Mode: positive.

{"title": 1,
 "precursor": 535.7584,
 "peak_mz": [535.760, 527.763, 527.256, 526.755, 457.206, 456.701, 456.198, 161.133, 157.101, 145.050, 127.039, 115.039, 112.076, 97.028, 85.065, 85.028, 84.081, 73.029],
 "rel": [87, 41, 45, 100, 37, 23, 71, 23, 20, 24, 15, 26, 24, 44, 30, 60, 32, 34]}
Small ions: 161.133 C12H17+, 157.101 C12H13+, 145.050 C6H9O4+, 127.039 C6H7O3+, 115.039 C5H7O3+, 112.076 C6H10NO+, 97.028 C5H5O2+, 85.065 C5H9O+, 85.028 C4H5O2+, 84.081 C5H10N+, 73.029 C3H5O2+. Often a marker: 84.081 (lysine or pipecolate immonium); isomers are possible. Eluted at 497 s.

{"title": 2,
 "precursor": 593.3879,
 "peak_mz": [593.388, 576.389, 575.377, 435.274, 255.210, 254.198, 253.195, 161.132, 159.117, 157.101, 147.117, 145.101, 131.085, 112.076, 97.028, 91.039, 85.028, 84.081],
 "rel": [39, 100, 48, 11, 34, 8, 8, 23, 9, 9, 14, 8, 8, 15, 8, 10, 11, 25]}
Tentative composition C33H54NO8+. What was isolated is the M+1 isotope of that ion. Eluted at 497 s.

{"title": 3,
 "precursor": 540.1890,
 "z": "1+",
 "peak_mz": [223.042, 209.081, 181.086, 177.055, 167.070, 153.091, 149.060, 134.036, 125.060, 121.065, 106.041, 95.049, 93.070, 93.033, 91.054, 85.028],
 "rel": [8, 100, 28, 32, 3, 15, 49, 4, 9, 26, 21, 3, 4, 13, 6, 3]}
Tentative formulas, best first: C25H34NO10S+, score 0.39; C19H35NNaO15+, score 0.16. Small ions: 125.060 C7H9O2+, 121.065 C8H9O+, 93.033 C6H5O+, 91.054 C7H7+. Eluted at 498 s.

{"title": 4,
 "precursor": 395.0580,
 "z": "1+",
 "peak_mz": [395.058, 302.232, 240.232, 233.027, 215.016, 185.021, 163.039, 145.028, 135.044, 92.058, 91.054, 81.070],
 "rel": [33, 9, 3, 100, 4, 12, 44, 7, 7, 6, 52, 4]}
[M+Na]+ of C15H16O11; a weak lead is 2-O-caffeoylglucaric acid, O=C(C=Cc1ccc(O)c(O)c1)OC(C(=O)O)C(O)C(O)C(O)C(=O)O or something close to it. Likely class: Organooxygen compounds. Eluted at 499 s.
Peak assignments: 395.058 = C15H16NaO11+ (precursor); 233.027 = C6H10NaO8+; 215.016 = C6H8NaO7+; 185.021 = C9H6NaO3+; 163.039 = C9H7O3+; 145.028 = C9H5O2+; 135.044 = C8H7O2+; 91.054 = C7H7+
Ranked candidates for C15H16O11 [M+Na]+: 2-O-caffeoylglucaric acid, O=C(C=Cc1ccc(O)c(O)c1)OC(C(=O)O)C(O)C(O)C(O)C(=O)O 0.27; O=C(C=Cc1ccc(O)c(O)c1)OC(=O)C(O)C(O)C(O)C(O)C(=O)O 0.07; none of these 0.66

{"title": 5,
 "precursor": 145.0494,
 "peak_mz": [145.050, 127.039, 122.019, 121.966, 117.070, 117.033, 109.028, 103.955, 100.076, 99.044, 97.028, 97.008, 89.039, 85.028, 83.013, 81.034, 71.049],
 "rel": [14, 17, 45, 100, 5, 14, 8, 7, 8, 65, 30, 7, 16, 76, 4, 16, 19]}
The ion is C6H9O4+. Possibly formed in the source. Eluted at 501 s.
Peak assignments: 145.050 = C6H9O4+ (precursor); 127.039 = C6H7O3+ loss of H2O; 109.028 = C6H5O2+ loss of 2 H2O; 99.044 = C5H7O2+ loss of CH2O2; 97.028 = C5H5O2+ loss of CH4O2; 85.028 = C4H5O2+ loss of C2H4O2; 83.013 = C4H3O2+ loss of C2H6O2; 81.034 = C5H5O+ loss of CH2O2 + H2O; 71.049 = C4H7O+ loss of C2H2O3

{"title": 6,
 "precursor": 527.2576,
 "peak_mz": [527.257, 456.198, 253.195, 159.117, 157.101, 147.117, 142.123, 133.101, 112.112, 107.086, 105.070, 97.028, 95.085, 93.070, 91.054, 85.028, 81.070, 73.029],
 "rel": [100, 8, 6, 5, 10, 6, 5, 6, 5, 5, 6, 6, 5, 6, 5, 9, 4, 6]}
Tentative formulas, best first: C29H39N2O5S+, score 0.17. Small ions: 159.117 C12H15+, 157.101 C12H13+, 147.117 C11H15+, 142.123 C8H16NO+, 133.101 C10H13+, 112.112 C7H14N+, 107.086 C8H11+, 105.070 C8H9+, 97.028 C5H5O2+, 95.085 C7H11+, 93.070 C7H9+, 91.054 C7H7+, 85.028 C4H5O2+, 81.070 C6H9+, 73.029 C3H5O2+. Often a marker: 91.054 (benzyl or tropylium); isomers are possible. Eluted at 502 s.

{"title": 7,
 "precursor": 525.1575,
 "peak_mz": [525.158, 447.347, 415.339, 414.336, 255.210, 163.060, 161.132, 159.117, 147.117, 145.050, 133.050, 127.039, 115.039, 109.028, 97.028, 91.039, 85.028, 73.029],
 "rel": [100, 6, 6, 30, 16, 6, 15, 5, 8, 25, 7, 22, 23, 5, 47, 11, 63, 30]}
Small ions: 161.132 C12H17+, 159.117 C12H15+, 147.117 C11H15+, 145.050 C6H9O4+, 133.050 C5H9O4+, 127.039 C6H7O3+, 115.039 C5H7O3+, 109.028 C6H5O2+, 97.028 C5H5O2+, 91.039 C3H7O3+, 85.028 C4H5O2+, 73.029 C3H5O2+. Eluted at 504 s.

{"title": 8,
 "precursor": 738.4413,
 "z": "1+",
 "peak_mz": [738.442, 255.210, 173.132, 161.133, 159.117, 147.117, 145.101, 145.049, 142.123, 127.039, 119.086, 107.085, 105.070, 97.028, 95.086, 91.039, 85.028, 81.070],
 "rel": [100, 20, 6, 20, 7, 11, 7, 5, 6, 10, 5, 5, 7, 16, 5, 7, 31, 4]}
C39H64NO12+; most likely C39H63NO12 as [M+H]+. No structure assigned. Likely class: Steroids and steroid derivatives. Eluted at 504 s.
Peak assignments: 738.442 = C39H64NO12+ (precursor); 255.210 = C19H27+; 173.132 = C13H17+; 161.133 = C12H17+; 159.117 = C12H15+; 147.117 = C11H15+; 145.101 = C11H13+; 145.049 = C6H9O4+; 142.123 = C8H16NO+; 127.039 = C6H7O3+; 119.086 = C9H11+; 107.085 = C8H11+; 105.070 = C8H9+; 97.028 = C5H5O2+; 95.086 = C7H11+; 91.039 = C3H7O3+; 85.028 = C4H5O2+; 81.070 = C6H9+

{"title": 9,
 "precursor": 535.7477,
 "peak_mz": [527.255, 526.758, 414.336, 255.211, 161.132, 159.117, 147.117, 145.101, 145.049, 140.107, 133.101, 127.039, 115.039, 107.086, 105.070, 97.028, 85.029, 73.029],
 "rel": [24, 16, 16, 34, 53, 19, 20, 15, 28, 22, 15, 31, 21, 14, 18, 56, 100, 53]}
Small ions: 161.132 C12H17+, 159.117 C12H15+, 147.117 C11H15+, 145.101 C11H13+, 140.107 C8H14NO+, 133.101 C10H13+, 127.039 C6H7O3+, 115.039 C5H7O3+, 107.086 C8H11+, 105.070 C8H9+, 97.028 C5H5O2+, 85.029 C4H5O2+, 73.029 C3H5O2+. Eluted at 506 s.

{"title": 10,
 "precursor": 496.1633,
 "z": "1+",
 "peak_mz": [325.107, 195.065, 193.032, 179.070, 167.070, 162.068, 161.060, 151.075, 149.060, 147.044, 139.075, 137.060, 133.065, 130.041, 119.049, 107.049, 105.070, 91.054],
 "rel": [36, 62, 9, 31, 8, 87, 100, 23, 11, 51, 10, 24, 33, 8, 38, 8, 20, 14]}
Tentative formulas, best first: C23H30NO9S+, score 0.68. Assuming C23H30NO9S+: peaks explained: 325.107 C19H17O5+, 195.065 C10H11O4+, 193.032 C10H9O2S+, 179.070 C10H11O3+, 167.070 C9H11O3+, 161.060 C10H9O2+, 151.075 C9H11O2+, 149.060 C9H9O2+, 147.044 C9H7O2+, 139.075 C8H11O2+, 137.060 C8H9O2+, 133.065 C9H9O+, 119.049 C8H7O+, 107.049 C7H7O+, 105.070 C8H9+, 91.054 C7H7+. Eluted at 507 s.

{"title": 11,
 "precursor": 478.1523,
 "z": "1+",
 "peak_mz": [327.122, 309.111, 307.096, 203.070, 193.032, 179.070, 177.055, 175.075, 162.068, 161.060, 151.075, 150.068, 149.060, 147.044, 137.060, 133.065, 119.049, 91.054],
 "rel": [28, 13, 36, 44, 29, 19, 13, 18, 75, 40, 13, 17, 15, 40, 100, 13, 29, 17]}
Likely calcium adduct ion: CaC17H32N3O8S+. Eluted at 507 s.

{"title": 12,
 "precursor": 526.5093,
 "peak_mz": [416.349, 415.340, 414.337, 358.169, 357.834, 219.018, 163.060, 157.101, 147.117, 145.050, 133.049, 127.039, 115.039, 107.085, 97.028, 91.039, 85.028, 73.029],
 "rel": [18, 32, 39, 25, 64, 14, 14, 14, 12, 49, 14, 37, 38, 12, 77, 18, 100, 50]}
Small ions: 163.060 C6H11O5+, 157.101 C12H13+, 147.117 C11H15+, 145.050 C6H9O4+, 127.039 C6H7O3+, 115.039 C5H7O3+, 107.085 C8H11+, 97.028 C5H5O2+, 91.039 C3H7O3+, 85.028 C4H5O2+, 73.029 C3H5O2+. Eluted at 512 s.

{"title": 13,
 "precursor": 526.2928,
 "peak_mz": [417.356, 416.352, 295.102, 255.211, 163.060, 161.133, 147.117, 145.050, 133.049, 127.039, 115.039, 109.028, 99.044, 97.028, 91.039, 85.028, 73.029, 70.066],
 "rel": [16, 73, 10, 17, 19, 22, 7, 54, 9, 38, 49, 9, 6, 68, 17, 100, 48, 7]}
Small ions: 163.060 C6H11O5+, 161.133 C12H17+, 147.117 C11H15+, 145.050 C6H9O4+, 127.039 C6H7O3+, 115.039 C5H7O3+, 109.028 C6H5O2+, 99.044 C5H7O2+, 97.028 C5H5O2+, 91.039 C3H7O3+, 85.028 C4H5O2+, 73.029 C3H5O2+, 70.066 C4H8N+. Often a marker: 163.060 (hexose oxonium); isomers are possible. Eluted at 513 s.

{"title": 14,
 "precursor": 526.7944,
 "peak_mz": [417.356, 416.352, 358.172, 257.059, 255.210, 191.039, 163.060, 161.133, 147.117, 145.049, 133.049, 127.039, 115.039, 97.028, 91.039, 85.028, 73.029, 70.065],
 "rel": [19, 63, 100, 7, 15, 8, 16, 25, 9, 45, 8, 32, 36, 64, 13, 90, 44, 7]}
Small ions: 161.133 C12H17+, 147.117 C11H15+, 145.049 C6H9O4+, 127.039 C6H7O3+, 115.039 C5H7O3+, 97.028 C5H5O2+, 91.039 C3H7O3+, 85.028 C4H5O2+, 73.029 C3H5O2+, 70.065 C4H8N+. Eluted at 514 s.

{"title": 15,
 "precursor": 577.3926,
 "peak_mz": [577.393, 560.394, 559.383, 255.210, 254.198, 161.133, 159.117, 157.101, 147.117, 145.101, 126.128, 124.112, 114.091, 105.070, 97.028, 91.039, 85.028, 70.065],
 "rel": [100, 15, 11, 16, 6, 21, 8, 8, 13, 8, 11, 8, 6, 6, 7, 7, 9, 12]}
[M+H]+ of C33H53NO7; a weak lead is 3beta-{O-glucopyranosyloxy}-22alphaN-spirosol-5-ene, CC1CCC2(NC1)OC1CC3C4CC=C5CC(OC6OC(CO)C(O)C(O)C6O)CCC5(C)C4CCC3(C)C1C2C or something close to it. Likely class: Steroids and steroid derivatives. What was isolated is the M+1 isotope of that ion. Eluted at 515 s.

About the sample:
Species: Solanum lycopersicum
Instrument: Q Exactive
Study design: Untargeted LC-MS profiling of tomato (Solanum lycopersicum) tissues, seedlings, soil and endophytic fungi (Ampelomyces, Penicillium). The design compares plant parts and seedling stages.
Extract: methanol-water (1:1)
Time: 3 days post planting
Method: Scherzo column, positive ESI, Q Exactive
Material: Seedling
Data set: Tomato Endophyte Positive Mode
MassIVE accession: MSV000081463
